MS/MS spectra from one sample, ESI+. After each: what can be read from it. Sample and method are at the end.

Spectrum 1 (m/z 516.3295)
Low abundance (≤ 5 %): 72.081, 114.055 [C5H8NO2+], 115.087 [C5H11N2O+], 138.066, 183.077 [C8H11N2O3+], 217.133, 244.144, 284.171, 408.249 | Less abundant (5–25 %): 70.065 [C4H8N+], 86.096 [C5H12N+], 113.071 [C5H9N2O+], 245.129 [C14H17N2O2+], 375.251 [C19H31N6O2+], 386.221, 402.261 [C20H32N7O2+] | Abundant (> 25 %): 120.081 [C8H10N+], 287.150 [C15H19N4O2+], 304.177 [C15H22N5O2+], 403.245 [C20H31N6O3+], 488.334 [C25H42N7O3+], 516.328 [precursor]
Annotation?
Ion formula probably C26H42N7O4+. (p = 0.76). RT 207 s.

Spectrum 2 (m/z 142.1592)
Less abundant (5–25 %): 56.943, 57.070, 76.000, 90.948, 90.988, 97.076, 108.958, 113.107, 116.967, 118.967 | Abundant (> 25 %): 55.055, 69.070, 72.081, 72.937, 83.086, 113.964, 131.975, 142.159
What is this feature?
Ion formula C9H20N+; adduct and structure open. RT 214 s.

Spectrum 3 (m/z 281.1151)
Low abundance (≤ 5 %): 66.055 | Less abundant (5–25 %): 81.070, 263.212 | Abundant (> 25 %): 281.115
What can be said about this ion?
Ion formula probably C16H18NaO3+. Another ion of the same compound would help confirm this. RT 227 s.

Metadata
Source given for the study: environmental samples
Acquired on: Q Exactive
Run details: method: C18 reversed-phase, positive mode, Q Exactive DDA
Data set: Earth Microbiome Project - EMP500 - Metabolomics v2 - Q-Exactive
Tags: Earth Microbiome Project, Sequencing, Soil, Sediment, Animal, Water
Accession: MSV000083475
